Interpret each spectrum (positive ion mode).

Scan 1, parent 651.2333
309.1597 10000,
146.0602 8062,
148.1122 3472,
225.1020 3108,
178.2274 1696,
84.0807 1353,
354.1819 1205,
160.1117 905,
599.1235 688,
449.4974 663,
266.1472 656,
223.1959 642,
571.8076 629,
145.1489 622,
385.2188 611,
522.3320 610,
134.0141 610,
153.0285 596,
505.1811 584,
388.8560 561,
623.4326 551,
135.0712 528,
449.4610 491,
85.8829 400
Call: Low-mass fragments fit 148.1122 C10H14N+, 84.0807 C5H10N+. Collision energy 60.

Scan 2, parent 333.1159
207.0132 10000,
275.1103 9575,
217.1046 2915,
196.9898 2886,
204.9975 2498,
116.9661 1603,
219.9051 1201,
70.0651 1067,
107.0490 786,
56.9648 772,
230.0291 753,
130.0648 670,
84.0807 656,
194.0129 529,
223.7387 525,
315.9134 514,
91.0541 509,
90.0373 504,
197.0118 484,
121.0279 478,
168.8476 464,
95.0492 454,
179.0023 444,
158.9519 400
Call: Low-mass fragments fit 107.0490 C7H7O+, 91.0541 C7H7+, 84.0807 C5H10N+, 70.0651 C4H8N+. Collision energy 50.

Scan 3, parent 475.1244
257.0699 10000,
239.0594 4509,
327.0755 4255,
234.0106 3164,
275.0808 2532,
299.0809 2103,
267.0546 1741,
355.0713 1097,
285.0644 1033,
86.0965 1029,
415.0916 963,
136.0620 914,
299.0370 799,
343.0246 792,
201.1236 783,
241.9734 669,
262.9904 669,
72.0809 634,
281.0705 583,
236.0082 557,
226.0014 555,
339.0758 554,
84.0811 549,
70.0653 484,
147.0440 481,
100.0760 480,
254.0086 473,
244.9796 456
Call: Ranked ion formulas (unconfirmed): C16H23N6O9S+ 0.21. Low-mass fragments fit 136.0620 C5H6N5+, 86.0965 C5H12N+, 84.0811 C5H10N+, 72.0809 C4H10N+. Collision energy 40.

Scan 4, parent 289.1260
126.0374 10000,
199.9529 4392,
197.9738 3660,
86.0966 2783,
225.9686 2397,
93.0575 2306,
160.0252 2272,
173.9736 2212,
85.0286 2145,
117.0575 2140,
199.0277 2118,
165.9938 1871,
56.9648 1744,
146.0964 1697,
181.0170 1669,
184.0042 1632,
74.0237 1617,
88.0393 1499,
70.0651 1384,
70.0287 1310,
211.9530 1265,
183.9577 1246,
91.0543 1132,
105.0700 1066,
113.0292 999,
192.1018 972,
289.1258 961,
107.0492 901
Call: Low-mass fragments fit 107.0492 C7H7O+, 105.0700 C8H9+, 91.0543 C7H7+, 88.0393 C3H6NO2+, 86.0966 C5H12N+, 85.0286 C4H5O2+, 74.0237 C2H4NO2+, 70.0651 C4H8N+, 70.0287 C3H4NO+. Often a marker: 86.0966 (leucine or isoleucine immonium); isomers are possible. Collision energy 50.

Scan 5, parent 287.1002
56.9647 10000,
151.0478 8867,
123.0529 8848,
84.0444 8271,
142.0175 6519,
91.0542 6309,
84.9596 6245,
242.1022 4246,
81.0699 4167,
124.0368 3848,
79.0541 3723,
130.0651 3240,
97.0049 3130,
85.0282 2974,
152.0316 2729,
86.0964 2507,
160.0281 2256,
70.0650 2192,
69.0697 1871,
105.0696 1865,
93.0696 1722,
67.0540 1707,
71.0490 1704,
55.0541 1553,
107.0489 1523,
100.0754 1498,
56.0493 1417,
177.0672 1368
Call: Low-mass fragments fit 130.0651 C9H8N+, 107.0489 C7H7O+, 105.0696 C8H9+, 100.0754 C5H10NO+, 93.0696 C7H9+, 91.0542 C7H7+, 86.0964 C5H12N+, 85.0282 C4H5O2+, 84.0444 C4H6NO+, 81.0699 C6H9+, 79.0541 C6H7+, 71.0490 C4H7O+, 70.0650 C4H8N+, 69.0697 C5H9+, 67.0540 C5H7+, 56.0493 C3H6N+, 55.0541 C4H7+. Often a marker: 130.0651 (indole methylene), 91.0542 (benzyl or tropylium), 86.0964 (leucine or isoleucine immonium); isomers are possible. Collision energy 50.

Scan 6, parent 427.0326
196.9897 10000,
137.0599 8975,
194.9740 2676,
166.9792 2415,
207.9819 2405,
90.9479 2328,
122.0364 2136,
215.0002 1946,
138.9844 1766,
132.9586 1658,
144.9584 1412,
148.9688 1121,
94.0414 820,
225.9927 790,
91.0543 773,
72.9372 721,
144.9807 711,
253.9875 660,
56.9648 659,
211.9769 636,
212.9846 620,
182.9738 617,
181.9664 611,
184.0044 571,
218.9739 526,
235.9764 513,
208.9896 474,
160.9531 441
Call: Reads as inorganic or metal-containing ion. Collision energy 80.

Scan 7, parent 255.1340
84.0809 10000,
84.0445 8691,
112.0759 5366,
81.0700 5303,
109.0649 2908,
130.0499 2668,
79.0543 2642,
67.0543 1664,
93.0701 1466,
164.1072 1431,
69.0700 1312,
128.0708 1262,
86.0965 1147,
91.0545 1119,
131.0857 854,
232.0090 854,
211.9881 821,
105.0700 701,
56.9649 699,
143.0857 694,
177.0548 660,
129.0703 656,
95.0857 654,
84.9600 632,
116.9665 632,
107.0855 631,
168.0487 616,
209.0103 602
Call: Ranked ion formulas (unconfirmed): C12H19N2O4+ 0.65. Top candidate: [M+H]+ of C12H18N2O4. If C12H19N2O4+: peaks explained: 177.0548 C10H9O3+, 164.1072 C10H14NO+, 143.0857 C11H11+, 131.0857 C10H11+, 130.0499 C5H8NO3+, 129.0703 C10H9+, 128.0708 C6H10NO2+, 112.0759 C6H10NO+, 109.0649 C7H9O+, 107.0855 C8H11+, 105.0700 C8H9+, 95.0857 C7H11+, 93.0701 C7H9+, 91.0545 C7H7+, 86.0965 C5H12N+, 84.0809 C5H10N+, 84.0445 C4H6NO+, 81.0700 C6H9+, 79.0543 C6H7+, 69.0700 C5H9+, 67.0543 C5H7+. Collision energy 50.

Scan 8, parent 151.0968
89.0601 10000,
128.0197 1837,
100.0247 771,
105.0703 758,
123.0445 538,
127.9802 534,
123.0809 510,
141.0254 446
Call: Likely Triethylene glycol, OCCOCCOCCO (C6H14O4, [M+H]+). Likely class: Organooxygen compounds. Collision energy 20.
Annotated peaks: 89.0601 C4H9O2+ (*CCOCCO)
Structure candidates for C6H14O4 [M+H]+, most likely first: Triethylene glycol, OCCOCCOCCO 79%; something else 21%

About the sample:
Species named by the depositors: Homo sapiens
Project: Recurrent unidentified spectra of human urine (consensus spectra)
